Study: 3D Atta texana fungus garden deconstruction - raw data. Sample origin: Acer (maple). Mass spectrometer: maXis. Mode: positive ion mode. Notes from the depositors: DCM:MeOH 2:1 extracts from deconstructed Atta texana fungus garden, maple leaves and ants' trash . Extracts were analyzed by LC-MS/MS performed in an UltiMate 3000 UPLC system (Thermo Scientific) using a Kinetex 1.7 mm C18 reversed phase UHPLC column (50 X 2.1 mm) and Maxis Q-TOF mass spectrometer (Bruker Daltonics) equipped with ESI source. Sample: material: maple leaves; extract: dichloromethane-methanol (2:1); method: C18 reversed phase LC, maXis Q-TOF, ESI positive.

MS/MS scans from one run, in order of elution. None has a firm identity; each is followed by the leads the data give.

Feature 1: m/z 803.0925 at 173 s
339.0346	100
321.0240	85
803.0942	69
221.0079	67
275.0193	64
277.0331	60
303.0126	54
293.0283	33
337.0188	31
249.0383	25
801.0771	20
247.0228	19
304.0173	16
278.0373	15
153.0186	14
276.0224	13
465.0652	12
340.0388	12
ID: Ion C34H27O23+, likely [M+H]+ of C34H26O23; structure open. Class: Tannins. Confidence 0.73.
Assigned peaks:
- 803.0942 C34H27O23+ (precursor)
- 465.0652 C20H17O13+
- 339.0346 C14H11O10+
- 337.0188 C14H9O10+
- 321.0240 C14H9O9+
- 293.0283 C13H9O8+
- 275.0193 C13H7O7+
- 247.0228 C12H7O6+
- 153.0186 C7H5O4+

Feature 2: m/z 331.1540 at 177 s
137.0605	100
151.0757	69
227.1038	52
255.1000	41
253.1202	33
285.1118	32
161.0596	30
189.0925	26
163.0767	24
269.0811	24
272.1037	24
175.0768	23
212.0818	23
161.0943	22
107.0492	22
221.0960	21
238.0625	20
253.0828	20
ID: Ion C19H23O5+, likely [M+H]+ of C19H22O5; structure open.

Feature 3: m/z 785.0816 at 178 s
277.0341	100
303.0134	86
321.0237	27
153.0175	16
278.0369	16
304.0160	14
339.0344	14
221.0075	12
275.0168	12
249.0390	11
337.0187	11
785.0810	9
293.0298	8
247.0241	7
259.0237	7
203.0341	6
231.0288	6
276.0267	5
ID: Ion C34H25O22+, likely [M+H]+ of C34H24O22; structure open. Class: Tannins. Confidence 0.75.
Assigned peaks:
- 785.0810 C34H25O22+ (precursor)
- 339.0344 C14H11O10+
- 337.0187 C14H9O10+
- 321.0237 C14H9O9+
- 293.0298 C13H9O8+
- 277.0341 C13H9O7+
- 259.0237 C13H7O6+
- 249.0390 C12H9O6+
- 247.0241 C12H7O6+
- 231.0288 C12H7O5+
- 203.0341 C11H7O4+
- 153.0175 C7H5O4+

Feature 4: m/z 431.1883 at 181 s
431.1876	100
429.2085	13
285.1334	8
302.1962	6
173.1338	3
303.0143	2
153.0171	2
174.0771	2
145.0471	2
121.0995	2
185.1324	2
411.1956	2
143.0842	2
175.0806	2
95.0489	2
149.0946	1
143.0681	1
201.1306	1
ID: Unassigned.

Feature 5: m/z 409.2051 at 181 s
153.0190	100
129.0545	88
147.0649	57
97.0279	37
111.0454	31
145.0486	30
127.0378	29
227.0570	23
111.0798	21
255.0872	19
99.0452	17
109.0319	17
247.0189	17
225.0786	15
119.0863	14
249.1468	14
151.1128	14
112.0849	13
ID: Best ion formula, uncertain: C18H33O10+. This scan alone may not settle the call. Confidence 0.79.
Assigned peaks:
- 153.0190 C7H5O4+
- 151.1128 C10H15O+
- 147.0649 C6H11O4+
- 129.0545 C6H9O3+
- 119.0863 C9H11+
- 111.0798 C7H11O+
- 97.0279 C5H5O2+

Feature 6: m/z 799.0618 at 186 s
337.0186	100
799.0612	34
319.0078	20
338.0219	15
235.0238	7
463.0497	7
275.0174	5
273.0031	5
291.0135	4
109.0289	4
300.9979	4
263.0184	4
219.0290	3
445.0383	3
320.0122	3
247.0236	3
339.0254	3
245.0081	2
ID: Ion C34H23O23+, likely [M+H]+ of C34H22O23; structure open. Class: Tannins. Confidence 0.86.
Assigned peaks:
- 799.0612 C34H23O23+ (precursor)
- 463.0497 C20H15O13+
- 337.0186 C14H9O10+
- 291.0135 C13H7O8+
- 235.0238 C11H7O6+

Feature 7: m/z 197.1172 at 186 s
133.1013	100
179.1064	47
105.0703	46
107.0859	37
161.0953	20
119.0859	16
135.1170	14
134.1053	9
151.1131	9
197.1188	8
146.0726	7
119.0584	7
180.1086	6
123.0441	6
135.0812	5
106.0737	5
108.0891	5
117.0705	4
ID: Likely Loliolide, CC1(C)CC(O)CC2(C)OC(=O)C=C12 (C11H16O3, [M+H]+). Confidence 0.85.
Assigned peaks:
- 197.1188 C11H17O3+ (precursor)
- 179.1064 C11H15O2+ loss of H2O
- 161.0953 C11H13O+ loss of 2 H2O
- 135.1170 C10H15+ loss of CH2O3
- 135.0812 C9H11O+ loss of C2H6O2
- 133.1013 C10H13+ loss of CH2O2 + H2O
- 123.0441 C7H7O2+ loss of C4H10O
- 119.0859 C9H11+ loss of C2H6O3
- 107.0859 C8H11+ loss of C3H6O3
- 105.0703 C8H9+ loss of C3H8O3
Possible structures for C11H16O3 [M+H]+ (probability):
- Loliolide, CC1(C)CC(O)CC2(C)OC(=O)C=C12 85%
- none of these 15%

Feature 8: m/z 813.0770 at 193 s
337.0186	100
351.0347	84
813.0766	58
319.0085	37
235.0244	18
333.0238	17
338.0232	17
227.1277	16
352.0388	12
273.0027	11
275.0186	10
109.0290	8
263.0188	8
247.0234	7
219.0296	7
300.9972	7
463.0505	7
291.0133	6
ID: Best ion formula, uncertain: C35H25O23+. Confidence 0.60.
Assigned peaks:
- 813.0766 C35H25O23+ (precursor)
- 463.0505 C20H15O13+
- 351.0347 C15H11O10+
- 337.0186 C14H9O10+
- 333.0238 C15H9O9+
- 291.0133 C13H7O8+
- 275.0186 C13H7O7+
- 263.0188 C12H7O7+
- 247.0234 C12H7O6+
- 235.0244 C11H7O6+
- 219.0296 C11H7O5+
- 109.0290 C6H5O2+

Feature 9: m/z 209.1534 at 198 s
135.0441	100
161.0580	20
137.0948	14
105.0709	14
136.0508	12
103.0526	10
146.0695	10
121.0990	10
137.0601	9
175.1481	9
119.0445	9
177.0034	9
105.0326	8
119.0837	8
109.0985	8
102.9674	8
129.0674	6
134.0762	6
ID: Best ion formula, uncertain: C13H21O2+. Much of the strong signal is not assigned to this ion.

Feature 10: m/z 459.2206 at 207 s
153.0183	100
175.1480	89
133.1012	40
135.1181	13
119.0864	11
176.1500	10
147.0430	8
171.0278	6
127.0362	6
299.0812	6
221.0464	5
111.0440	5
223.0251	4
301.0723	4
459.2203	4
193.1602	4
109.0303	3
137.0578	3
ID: Small ions: 133.1012 C10H13+, 119.0864 C9H11+.

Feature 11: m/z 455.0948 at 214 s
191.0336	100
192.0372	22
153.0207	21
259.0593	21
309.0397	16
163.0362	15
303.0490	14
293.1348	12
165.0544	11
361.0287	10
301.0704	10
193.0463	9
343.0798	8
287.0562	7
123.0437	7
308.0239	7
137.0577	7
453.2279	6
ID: Best ion formula, uncertain: C21H20NaO10+. Confidence 0.83.
Assigned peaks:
- 343.0798 C16H16NaO7+
- 309.0397 C17H9O6+
- 301.0704 C16H13O6+
- 287.0562 C15H11O6+
- 193.0463 C8H10NaO4+
- 191.0336 C10H7O4+
- 165.0544 C9H9O3+
- 163.0362 C7H8NaO3+
- 137.0577 C6H10NaO2+
- 123.0437 C7H7O2+

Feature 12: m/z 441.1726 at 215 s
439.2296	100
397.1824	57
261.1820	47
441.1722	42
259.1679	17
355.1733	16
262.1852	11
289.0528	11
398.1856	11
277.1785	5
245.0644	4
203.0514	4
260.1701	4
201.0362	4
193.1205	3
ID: Best ion formula, uncertain: C19H30NaO10+. Confidence 0.69.
Assigned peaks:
- 441.1722 C19H30NaO10+ (precursor)
- 397.1824 C18H30NaO8+ loss of CO2
- 355.1733 C16H28NaO7+ loss of C3H2O3
- 289.0528 C9H14NaO9+
- 277.1785 C15H26NaO3+
- 261.1820 C15H26NaO2+
- 259.1679 C15H24NaO2+
- 245.0644 C8H14NaO7+

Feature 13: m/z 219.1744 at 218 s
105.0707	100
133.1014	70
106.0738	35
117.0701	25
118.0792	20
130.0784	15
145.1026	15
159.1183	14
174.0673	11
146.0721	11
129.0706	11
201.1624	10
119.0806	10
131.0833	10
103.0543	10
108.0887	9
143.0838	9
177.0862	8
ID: Best ion formula, uncertain: C15H23O+. Possibly formed in the source. Confidence 0.87.
Assigned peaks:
- 133.1014 C10H13+ loss of C5H10O
- 130.0784 C10H10+•
- 117.0701 C9H9+
- 105.0707 C8H9+
- 103.0543 C8H7+

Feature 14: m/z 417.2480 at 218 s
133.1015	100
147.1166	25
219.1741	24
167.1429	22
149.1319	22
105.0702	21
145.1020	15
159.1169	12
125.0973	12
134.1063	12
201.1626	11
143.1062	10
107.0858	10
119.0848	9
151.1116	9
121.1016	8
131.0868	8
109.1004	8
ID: Ion C21H37O8+, likely [M+H]+ of C21H36O8; structure open. Confidence 0.83.
Assigned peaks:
- 219.1741 C15H23O+
- 167.1429 C11H19O+
- 159.1169 C12H15+
- 151.1116 C10H15O+
- 149.1319 C11H17+
- 147.1166 C11H15+
- 145.1020 C11H13+
- 143.1062 C8H15O2+
- 133.1015 C10H13+
- 121.1016 C9H13+
- 119.0848 C9H11+
- 109.1004 C8H13+
- 107.0858 C8H11+
- 105.0702 C8H9+

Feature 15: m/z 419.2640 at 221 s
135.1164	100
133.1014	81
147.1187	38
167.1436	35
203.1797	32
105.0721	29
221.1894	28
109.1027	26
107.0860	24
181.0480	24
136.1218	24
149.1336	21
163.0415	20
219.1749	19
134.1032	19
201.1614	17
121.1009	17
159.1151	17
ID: Ion C21H39O8+, likely [M+H]+ of C21H38O8; structure open. Confidence 0.88.
Assigned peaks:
- 221.1894 C15H25O+
- 219.1749 C15H23O+
- 203.1797 C15H23+
- 167.1436 C11H19O+
- 149.1336 C11H17+
- 135.1164 C10H15+
- 133.1014 C10H13+
- 121.1009 C9H13+
- 107.0860 C8H11+

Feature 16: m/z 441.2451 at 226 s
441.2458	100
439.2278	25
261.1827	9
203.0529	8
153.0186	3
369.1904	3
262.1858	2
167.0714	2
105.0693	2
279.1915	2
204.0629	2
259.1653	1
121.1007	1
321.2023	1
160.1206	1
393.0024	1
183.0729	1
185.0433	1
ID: Best ion formula, uncertain: C21H38NaO8+.

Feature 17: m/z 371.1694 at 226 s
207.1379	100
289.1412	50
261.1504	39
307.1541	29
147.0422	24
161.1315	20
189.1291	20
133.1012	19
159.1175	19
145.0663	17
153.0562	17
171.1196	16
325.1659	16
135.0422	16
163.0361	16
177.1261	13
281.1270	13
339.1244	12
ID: Ion formula C18H27O8+; adduct and structure open. This scan alone may not settle the call.

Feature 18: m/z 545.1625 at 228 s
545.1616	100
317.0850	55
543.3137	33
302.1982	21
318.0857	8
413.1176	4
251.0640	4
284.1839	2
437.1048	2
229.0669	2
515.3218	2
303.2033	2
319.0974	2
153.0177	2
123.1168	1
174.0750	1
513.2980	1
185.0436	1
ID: Ion C25H30NaO12+, likely [M+Na]+ of C25H30O12; structure open.

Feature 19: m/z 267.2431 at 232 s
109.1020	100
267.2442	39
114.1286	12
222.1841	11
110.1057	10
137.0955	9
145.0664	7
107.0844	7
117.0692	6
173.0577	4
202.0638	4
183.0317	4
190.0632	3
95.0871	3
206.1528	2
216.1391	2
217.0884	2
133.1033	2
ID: Ion C16H31N2O+, likely [M+H]+ of C16H30N2O; structure open. Confidence 0.72.
Assigned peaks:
- 267.2442 C16H31N2O+ (precursor)
- 137.0955 C9H13O+
- 117.0692 C9H9+
- 114.1286 C7H16N+
- 109.1020 C8H13+

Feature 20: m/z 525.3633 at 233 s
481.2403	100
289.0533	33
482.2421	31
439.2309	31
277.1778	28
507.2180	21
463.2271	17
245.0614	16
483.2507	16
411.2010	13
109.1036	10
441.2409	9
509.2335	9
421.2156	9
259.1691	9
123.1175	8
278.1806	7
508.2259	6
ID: Small ions: 123.1175 C9H15+.

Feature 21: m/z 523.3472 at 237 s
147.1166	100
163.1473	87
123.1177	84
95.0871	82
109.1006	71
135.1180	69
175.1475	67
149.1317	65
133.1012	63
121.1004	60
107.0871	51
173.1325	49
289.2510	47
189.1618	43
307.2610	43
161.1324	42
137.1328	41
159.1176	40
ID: Small ions: 173.1325 C13H17+, 161.1324 C12H17+, 159.1176 C12H15+, 147.1166 C11H15+, 137.1328 C10H17+, 133.1012 C10H13+, 123.1177 C9H15+, 109.1006 C8H13+.

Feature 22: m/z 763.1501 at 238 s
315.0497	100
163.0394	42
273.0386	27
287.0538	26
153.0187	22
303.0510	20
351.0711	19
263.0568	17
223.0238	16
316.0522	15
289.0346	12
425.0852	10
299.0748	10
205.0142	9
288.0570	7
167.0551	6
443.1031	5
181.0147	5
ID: Best ion formula, uncertain: C37H31O18+. Confidence 0.69.
Assigned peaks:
- 425.0852 C22H17O9+
- 351.0711 C16H15O9+
- 315.0497 C16H11O7+
- 303.0510 C15H11O7+
- 289.0346 C14H9O7+
- 273.0386 C14H9O6+
- 223.0238 C10H7O6+
- 167.0551 C5H11O6+
- 163.0394 C9H7O3+
- 153.0187 C7H5O4+

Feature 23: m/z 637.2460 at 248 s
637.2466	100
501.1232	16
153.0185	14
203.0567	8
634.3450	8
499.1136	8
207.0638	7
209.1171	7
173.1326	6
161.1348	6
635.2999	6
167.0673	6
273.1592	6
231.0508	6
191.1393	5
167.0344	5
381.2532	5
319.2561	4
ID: Small ions: 173.1326 C13H17+.

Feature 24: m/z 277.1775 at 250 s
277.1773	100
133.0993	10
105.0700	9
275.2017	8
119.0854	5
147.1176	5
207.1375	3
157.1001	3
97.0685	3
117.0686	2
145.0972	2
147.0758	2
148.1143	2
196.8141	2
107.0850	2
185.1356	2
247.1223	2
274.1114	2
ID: Best ion formula, uncertain: C15H26NaO3+.

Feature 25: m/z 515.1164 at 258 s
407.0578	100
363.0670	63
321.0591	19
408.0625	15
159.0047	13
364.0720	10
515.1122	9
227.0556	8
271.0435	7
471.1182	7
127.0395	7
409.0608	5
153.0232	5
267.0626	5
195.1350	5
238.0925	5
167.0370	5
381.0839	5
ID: Ion C23H24NaO12+, likely [M+Na]+ of C23H24O12; structure open. Confidence 0.86.
Assigned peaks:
- 515.1122 C23H24NaO12+ (precursor)
- 407.0578 C16H16NaO11+
- 381.0839 C17H17O10+
- 321.0591 C13H14NaO8+
- 271.0435 C9H12NaO8+
- 267.0626 C14H12NaO4+
- 227.0556 C10H11O6+
- 159.0047 C7H4NaO3+
- 127.0395 C6H7O3+
